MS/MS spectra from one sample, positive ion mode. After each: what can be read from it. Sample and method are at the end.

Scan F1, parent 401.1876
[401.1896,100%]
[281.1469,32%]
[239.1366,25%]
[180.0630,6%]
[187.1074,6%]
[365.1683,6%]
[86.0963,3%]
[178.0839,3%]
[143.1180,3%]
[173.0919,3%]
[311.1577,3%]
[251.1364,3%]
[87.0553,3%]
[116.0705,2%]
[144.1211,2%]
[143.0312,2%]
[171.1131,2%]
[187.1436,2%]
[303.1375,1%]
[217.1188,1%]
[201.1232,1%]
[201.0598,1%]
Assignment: Losses from the precursor: 2 H2O to 365.1683, C6H10O5 to 239.1366. Fragments with one fitting formula: 173.0919 C7H13N2O3+, 143.1180 C7H15N2O+, 116.0705 C5H10NO2+, 87.0553 C3H7N2O+, 86.0963 C5H12N+. No formula scored well. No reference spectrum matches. It comes off at 1.4 min.

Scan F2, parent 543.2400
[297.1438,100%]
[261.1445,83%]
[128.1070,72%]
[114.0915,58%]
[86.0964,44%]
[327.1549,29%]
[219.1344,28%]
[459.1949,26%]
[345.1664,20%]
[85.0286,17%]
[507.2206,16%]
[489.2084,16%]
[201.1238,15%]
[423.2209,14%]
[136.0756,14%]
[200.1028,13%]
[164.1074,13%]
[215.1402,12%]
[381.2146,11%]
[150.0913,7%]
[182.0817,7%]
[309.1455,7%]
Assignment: Losses from the precursor: 2 H2O to 507.2206, 3 H2O to 489.2084, C12H20O10 to 219.1344. Fragments with one fitting formula: 164.1074 C10H14NO+, 114.0915 C6H12NO+, 86.0964 C5H12N+, 85.0286 C4H5O2+. Commonly read as 86.0964 (leucine or isoleucine immonium), though other structures fit. No formula scored well. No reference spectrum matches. It comes off at 0.7 min.

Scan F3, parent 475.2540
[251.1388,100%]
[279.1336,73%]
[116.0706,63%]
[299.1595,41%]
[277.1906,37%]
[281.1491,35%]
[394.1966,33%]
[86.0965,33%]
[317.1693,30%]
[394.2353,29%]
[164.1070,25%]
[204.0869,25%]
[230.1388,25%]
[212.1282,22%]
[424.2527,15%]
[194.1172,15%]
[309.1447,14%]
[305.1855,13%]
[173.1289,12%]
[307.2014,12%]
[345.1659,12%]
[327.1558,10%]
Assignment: Best ion formula, uncertain: C22H36N4NaO6+. Another ion of the same compound would help confirm this. It comes off at 1.7 min.
Peak formulas, by exact mass: 307.2014 C17H27N2O3+; 305.1855 C17H25N2O3+; 299.1595 C14H23N2O5+; 281.1491 C14H21N2O4+; 279.1336 C14H19N2O4+; 277.1906 C16H25N2O2+; 251.1388 C13H19N2O3+; 230.1388 C11H20NO4+; 212.1282 C11H18NO3+; 204.0869 C8H14NO5+; 194.1172 C11H16NO2+; 173.1289 C8H17N2O2+; 164.1070 C10H14NO+; 116.0706 C5H10NO2+; 86.0965 C5H12N+

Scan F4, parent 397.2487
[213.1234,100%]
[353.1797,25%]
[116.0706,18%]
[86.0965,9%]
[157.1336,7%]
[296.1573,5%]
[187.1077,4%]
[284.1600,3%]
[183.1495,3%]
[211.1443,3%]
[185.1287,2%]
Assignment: Candidate ion formulas, none certain: C24H33N2O3+ (score 0.66, explains 81%). If right, neutral C24H32N2O3, [M+H]+. If C24H33N2O3+: peaks explained: 213.1234 C10H17N2O3+, 157.1336 C8H17N2O+, 116.0706 C5H10NO2+, 86.0965 C5H12N+. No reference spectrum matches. It comes off at 1.3 min.

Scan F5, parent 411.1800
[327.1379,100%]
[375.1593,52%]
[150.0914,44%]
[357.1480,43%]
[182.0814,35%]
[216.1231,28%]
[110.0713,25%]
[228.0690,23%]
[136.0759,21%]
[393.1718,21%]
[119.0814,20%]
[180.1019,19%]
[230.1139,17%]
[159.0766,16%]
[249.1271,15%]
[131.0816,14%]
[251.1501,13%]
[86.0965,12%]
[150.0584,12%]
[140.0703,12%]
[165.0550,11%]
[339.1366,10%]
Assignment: Best ion formula, uncertain: C16H31N2O8S+. It comes off at 0.6 min.
Peak formulas, by exact mass: 375.1593 C16H27N2O6S+; 357.1480 C16H25N2O5S+; 339.1366 C16H23N2O4S+; 327.1379 C15H23N2O4S+; 251.1501 C11H23O6+; 249.1271 C10H21N2O3S+; 216.1231 C10H18NO4+; 182.0814 C9H12NO3+; 180.1019 C10H14NO2+; 165.0550 C9H9O3+; 159.0766 C6H11N2O3+; 150.0914 C9H12NO+; 150.0584 C5H12NO2S+; 140.0703 C7H10NO2+; 136.0759 C8H10NO+; 131.0816 C5H11N2O2+; 119.0814 C4H11N2O2+; 86.0965 C5H12N+

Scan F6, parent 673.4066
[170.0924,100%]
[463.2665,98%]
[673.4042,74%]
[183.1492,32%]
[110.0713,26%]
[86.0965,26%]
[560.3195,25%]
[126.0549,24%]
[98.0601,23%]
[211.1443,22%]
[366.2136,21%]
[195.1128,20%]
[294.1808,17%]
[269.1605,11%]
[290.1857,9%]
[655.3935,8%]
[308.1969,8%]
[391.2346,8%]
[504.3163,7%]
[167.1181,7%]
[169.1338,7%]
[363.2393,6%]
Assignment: Fragments with one fitting formula: 169.1338 C9H17N2O+, 167.1181 C9H15N2O+, 110.0713 C5H8N3+, 86.0965 C5H12N+. Commonly read as 110.0713 (histidine immonium), 86.0965 (leucine or isoleucine immonium), though other structures fit. No formula scored well. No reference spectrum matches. It comes off at 1.8 min.

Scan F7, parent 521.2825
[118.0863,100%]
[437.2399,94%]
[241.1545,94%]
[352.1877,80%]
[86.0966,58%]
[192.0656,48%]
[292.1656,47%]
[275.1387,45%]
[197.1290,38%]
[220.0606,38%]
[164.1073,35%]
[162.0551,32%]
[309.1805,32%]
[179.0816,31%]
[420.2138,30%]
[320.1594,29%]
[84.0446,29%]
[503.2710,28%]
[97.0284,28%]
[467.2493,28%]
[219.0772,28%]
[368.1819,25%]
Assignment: Losses from the precursor: H2O to 503.2710, 3 H2O to 467.2493. Fragments with one fitting formula: 164.1073 C10H14NO+, 118.0863 C5H12NO2+, 86.0966 C5H12N+, 84.0446 C4H6NO+. Commonly read as 86.0966 (leucine or isoleucine immonium), 84.0446 (glutamate or glutamine fragment), though other structures fit. Candidate ion formulas, none certain: C22H41N4O10+ (score 0.14, explains 100%). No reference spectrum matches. It comes off at 1.7 min.

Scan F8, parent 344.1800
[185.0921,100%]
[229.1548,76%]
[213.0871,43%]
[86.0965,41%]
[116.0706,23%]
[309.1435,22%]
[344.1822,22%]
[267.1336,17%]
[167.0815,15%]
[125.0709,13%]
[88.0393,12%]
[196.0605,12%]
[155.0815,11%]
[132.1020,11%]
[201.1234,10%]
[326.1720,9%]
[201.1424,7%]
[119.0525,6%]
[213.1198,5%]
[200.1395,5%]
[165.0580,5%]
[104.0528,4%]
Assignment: [M+H]+ of C15H25N3O6; a weak lead is Asp-Pro-Ile, CCC(C)C(NC(=O)C1CCCN1C(=O)C(N)CC(=O)O)C(=O)O or something close to it. It comes off at 1.5 min.
Candidates for C15H25N3O6 [M+H]+, with the chance of each: Asp-Pro-Ile, CCC(C)C(NC(=O)C1CCCN1C(=O)C(N)CC(=O)O)C(=O)O, p=0.34; Asp-Pro-Leu, CC(C)CC(NC(=O)C1CCCN1C(=O)C(N)CC(=O)O)C(=O)O, p=0.16; not listed, p=0.50
Peak formulas, by exact mass: 344.1822 precursor; 326.1720 C15H24N3O5+; 309.1435 C15H21N2O5+; 267.1336 C13H19N2O4+; 229.1548 C11H21N2O3+; 213.0871 C9H13N2O4+; 201.1234 C9H17N2O3+; 200.1395 C9H18N3O2+; 196.0605 C9H10NO4+; 185.0921 C8H13N2O3+; 167.0815 C8H11N2O2+; 155.0815 C7H11N2O2+; 132.1020 C6H14NO2+; 125.0709 C6H9N2O+; 116.0706 C5H10NO2+; 88.0393 C3H6NO2+; 86.0965 C5H12N+

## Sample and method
Sample origin: Zea mays, Bacillus subtilis
Mass spectrometer: Q-Exactive
Preparation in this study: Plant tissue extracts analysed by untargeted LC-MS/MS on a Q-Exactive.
Time: time point T3
Material: seed
Dataset: Corn Time Laps II
